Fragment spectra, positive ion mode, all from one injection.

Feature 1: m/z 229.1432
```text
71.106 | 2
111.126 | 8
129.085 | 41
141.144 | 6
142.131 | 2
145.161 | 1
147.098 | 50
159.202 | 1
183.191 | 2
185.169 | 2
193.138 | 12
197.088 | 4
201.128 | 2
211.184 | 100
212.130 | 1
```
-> Best ion formula, uncertain: C12H21O4+. This scan alone may not settle the call. Some main peaks are unassigned, so the spectrum may be mixed. Elutes at 478 s.

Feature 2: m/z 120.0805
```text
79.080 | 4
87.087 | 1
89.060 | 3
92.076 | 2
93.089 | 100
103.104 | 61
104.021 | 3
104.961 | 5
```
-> Best ion formula, uncertain: C8H10N+. This scan alone may not settle the call. Some main peaks are unassigned, so the spectrum may be mixed. Elutes at 490 s.

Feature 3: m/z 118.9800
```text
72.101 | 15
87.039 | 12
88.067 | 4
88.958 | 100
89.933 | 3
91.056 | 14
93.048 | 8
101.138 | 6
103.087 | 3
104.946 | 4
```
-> Likely inorganic or metal-containing ion. This scan alone may not settle the call. Confidence 0.78. Elutes at 496 s.

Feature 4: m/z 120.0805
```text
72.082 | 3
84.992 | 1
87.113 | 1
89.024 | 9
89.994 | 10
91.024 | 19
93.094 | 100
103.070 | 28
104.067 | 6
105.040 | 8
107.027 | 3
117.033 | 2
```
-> Best ion formula, uncertain: C8H10N+. This scan alone may not settle the call. Some main peaks are unassigned, so the spectrum may be mixed. Elutes at 493 s.

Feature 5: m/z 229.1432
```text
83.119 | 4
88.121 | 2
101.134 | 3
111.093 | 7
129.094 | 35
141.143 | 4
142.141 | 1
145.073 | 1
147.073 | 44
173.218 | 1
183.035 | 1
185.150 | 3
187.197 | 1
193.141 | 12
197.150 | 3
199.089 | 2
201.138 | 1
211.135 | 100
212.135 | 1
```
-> Best ion formula, uncertain: C12H21O4+. This scan alone may not settle the call. Elutes at 493 s.

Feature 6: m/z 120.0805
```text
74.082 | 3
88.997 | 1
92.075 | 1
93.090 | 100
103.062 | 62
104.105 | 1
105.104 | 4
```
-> Ion formula C8H10N+; adduct and structure open. This scan alone may not settle the call. Some main peaks are unassigned, so the spectrum may be mixed. Elutes at 482 s.

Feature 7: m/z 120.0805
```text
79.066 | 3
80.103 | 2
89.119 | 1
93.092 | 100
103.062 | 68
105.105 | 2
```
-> Ion formula C8H10N+; adduct and structure open. This scan alone may not settle the call. Some main peaks are unassigned, so the spectrum may be mixed. Elutes at 486 s.

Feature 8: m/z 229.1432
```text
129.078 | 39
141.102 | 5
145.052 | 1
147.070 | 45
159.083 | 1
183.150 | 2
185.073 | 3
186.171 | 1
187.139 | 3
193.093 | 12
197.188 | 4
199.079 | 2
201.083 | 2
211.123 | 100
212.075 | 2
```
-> Ion formula C12H21O4+; adduct and structure open. This scan alone may not settle the call. Some main peaks are unassigned, so the spectrum may be mixed. Elutes at 494 s.

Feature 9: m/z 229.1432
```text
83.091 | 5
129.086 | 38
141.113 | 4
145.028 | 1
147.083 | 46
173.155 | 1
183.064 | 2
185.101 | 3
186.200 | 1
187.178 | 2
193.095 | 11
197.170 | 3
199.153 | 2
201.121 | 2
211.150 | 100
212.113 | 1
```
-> Best ion formula, uncertain: C12H21O4+. This scan alone may not settle the call. Some main peaks are unassigned, so the spectrum may be mixed. Elutes at 496 s.

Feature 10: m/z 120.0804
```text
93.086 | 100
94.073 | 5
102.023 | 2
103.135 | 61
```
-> Best ion formula, uncertain: C8H10N+. This scan alone may not settle the call. Some main peaks are unassigned, so the spectrum may be mixed. Elutes at 488 s.

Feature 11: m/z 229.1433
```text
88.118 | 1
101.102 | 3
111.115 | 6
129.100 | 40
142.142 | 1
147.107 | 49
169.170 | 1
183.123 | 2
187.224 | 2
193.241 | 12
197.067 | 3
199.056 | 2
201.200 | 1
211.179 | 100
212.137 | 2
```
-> Best ion formula, uncertain: C12H21O4+. This scan alone may not settle the call. Some main peaks are unassigned, so the spectrum may be mixed. Elutes at 489 s.

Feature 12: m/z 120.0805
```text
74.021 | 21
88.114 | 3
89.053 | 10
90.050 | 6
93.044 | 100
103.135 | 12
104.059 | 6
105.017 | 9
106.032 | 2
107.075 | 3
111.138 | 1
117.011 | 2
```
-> Best ion formula, uncertain: C8H10N+. This scan alone may not settle the call. Some main peaks are unassigned, so the spectrum may be mixed. Elutes at 495 s.

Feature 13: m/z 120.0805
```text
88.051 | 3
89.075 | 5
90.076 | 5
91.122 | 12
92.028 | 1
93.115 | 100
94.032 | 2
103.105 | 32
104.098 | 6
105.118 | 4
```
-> Best ion formula, uncertain: C8H10N+. This scan alone may not settle the call. Some main peaks are unassigned, so the spectrum may be mixed. Elutes at 491 s.

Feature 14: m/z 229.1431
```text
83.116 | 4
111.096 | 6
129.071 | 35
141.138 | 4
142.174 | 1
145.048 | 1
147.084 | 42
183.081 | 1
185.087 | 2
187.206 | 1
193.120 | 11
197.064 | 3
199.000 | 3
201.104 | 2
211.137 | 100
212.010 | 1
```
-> Best ion formula, uncertain: C12H21O4+. This scan alone may not settle the call. Some main peaks are unassigned, so the spectrum may be mixed. Elutes at 497 s.

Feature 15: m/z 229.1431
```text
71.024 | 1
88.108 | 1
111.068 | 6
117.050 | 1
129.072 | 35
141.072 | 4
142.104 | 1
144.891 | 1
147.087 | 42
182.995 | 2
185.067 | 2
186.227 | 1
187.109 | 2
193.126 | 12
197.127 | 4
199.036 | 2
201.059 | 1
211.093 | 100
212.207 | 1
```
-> Ion formula C12H21O4+; adduct and structure open. This scan alone may not settle the call. Some main peaks are unassigned, so the spectrum may be mixed. Elutes at 494 s.

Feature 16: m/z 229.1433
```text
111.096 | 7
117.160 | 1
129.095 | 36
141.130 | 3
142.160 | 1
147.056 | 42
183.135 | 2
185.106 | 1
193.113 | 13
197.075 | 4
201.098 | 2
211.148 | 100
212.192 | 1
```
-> Best ion formula, uncertain: C12H21O4+. This scan alone may not settle the call. Some main peaks are unassigned, so the spectrum may be mixed. Elutes at 477 s.

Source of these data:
Source: Homo sapiens
Acquired on: LTQ Orbitrap Velos (Thermo Scientific)
Study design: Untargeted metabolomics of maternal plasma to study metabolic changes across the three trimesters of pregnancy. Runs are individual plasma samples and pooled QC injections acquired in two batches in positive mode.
This injection: material: maternal plasma
Dataset: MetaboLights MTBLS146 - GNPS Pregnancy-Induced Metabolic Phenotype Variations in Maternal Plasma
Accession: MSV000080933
